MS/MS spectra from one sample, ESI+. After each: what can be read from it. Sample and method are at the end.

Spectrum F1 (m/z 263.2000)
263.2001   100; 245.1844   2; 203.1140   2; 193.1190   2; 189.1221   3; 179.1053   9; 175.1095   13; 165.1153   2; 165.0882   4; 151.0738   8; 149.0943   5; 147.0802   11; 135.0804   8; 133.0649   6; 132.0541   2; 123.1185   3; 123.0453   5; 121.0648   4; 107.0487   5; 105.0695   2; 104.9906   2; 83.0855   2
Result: Ion formula probably C17H27O2+. This scan alone may not settle the call. tR 1.8 min.

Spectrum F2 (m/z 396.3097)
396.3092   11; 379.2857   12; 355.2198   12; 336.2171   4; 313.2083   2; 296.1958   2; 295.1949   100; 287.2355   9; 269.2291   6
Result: The ion is C23H42NO4+. Much of the strong signal is not assigned to this ion. tR 2.2 min.

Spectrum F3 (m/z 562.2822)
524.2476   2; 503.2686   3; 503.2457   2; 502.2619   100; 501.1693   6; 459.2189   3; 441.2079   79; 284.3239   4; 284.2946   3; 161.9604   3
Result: Neutral losses: C2H4O2 to 502.2619. Formula candidates: C30H44NO7S+ (85% of fragment height). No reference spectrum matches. tR 2.2 min.

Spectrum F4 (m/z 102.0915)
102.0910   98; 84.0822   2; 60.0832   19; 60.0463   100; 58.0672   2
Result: Ion formula probably C5H12NO+. tR 1.8 min.

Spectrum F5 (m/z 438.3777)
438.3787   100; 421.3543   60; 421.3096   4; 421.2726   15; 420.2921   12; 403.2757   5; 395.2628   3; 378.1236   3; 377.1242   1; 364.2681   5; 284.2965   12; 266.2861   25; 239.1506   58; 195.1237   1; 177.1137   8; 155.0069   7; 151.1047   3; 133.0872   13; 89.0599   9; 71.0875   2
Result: The ion is C23H52NO6+. This scan alone may not settle the call. tR 2.1 min.

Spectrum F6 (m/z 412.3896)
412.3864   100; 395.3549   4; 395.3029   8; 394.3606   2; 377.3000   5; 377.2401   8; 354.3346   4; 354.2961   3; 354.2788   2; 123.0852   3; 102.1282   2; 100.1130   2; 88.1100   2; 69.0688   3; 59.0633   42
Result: By mass alone: 100.1130 C6H14N+, 69.0688 C5H9+. Formula: undetermined. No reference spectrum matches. tR 1.9 min.

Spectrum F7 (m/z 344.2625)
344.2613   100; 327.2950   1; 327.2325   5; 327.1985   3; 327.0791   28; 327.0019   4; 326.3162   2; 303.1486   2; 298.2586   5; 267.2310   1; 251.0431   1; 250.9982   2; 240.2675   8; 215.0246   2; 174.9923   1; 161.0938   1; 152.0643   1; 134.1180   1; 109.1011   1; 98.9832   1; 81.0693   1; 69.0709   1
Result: C19H38NO2S+; most likely C19H37NO2S as [M+H]+. No structure assigned. tR 1.8 min.

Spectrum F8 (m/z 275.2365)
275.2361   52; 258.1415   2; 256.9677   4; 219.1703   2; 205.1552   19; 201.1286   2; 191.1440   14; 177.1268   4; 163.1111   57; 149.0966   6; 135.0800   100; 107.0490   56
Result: Formula candidates: C19H31O+ (65% of fragment height). Under C19H31O+: main product ions: 191.1440 C13H19O+, 177.1268 C12H17O+, 163.1111 C11H15O+, 149.0966 C10H13O+, 135.0800 C9H11O+, 107.0490 C7H7O+. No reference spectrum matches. tR 2.2 min.

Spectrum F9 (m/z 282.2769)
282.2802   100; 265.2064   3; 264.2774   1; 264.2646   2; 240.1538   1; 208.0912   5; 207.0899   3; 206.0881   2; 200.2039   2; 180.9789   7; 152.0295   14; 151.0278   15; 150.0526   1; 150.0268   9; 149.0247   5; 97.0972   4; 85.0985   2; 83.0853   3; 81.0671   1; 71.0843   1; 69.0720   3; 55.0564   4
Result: Neutral losses: H2O to 264.2646. Formula: undetermined. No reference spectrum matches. tR 2.2 min.

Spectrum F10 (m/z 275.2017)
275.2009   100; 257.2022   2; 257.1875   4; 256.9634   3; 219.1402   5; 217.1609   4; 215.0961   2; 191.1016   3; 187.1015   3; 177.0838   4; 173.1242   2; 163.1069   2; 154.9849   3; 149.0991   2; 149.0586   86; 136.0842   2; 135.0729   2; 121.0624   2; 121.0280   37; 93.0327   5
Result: Formula candidates: C18H27O2+ (39% of fragment height). Under C18H27O2+: fragment formulas: 149.0586 C9H9O2+, 121.0280 C7H5O2+, 93.0327 C6H5O+. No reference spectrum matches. tR 1.8 min.

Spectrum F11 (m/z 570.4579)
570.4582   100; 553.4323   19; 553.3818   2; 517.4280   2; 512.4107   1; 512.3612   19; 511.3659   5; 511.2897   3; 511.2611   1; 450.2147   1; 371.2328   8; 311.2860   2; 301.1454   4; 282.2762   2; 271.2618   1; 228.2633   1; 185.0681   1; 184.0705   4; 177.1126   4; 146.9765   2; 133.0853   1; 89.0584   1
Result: Ion formula probably C29H64NO9+. This scan alone may not settle the call. tR 1.8 min.

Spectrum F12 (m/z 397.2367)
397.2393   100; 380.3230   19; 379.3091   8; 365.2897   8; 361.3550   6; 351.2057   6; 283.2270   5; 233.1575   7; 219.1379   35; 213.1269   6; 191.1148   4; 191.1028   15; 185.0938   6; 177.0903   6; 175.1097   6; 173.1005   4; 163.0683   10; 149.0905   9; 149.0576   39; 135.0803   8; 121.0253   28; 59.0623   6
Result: Formula: undetermined. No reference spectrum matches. tR 1.8 min.

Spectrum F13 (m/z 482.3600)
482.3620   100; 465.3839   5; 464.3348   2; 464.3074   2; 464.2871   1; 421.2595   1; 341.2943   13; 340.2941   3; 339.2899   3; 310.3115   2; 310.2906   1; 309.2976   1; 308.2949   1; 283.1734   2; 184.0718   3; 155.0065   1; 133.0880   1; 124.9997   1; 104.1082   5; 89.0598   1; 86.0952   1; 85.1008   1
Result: A weak lead: LPC O-16:0, C24H52NO6P, [M+H]+. tR 1.9 min.

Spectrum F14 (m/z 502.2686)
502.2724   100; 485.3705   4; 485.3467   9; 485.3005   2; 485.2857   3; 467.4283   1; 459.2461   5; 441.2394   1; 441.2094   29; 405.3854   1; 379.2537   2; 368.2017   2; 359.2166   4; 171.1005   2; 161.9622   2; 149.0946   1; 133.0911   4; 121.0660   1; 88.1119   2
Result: Ion formula probably C23H46KNO6P+. This ion alone may not settle the call. tR 2.1 min.

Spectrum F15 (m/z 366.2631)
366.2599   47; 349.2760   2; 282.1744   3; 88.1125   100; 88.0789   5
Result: By mass alone: 88.1125 C5H14N+. Formula candidates: C21H36NO4+ (46% of fragment height). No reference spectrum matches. tR 2.2 min.

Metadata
Sample origin: Mus musculus
Strain: C57BL/6
Treatment: high-fat diet, diet reversed to control
Material: sciatic nerve
Time: 24 weeks of age
Data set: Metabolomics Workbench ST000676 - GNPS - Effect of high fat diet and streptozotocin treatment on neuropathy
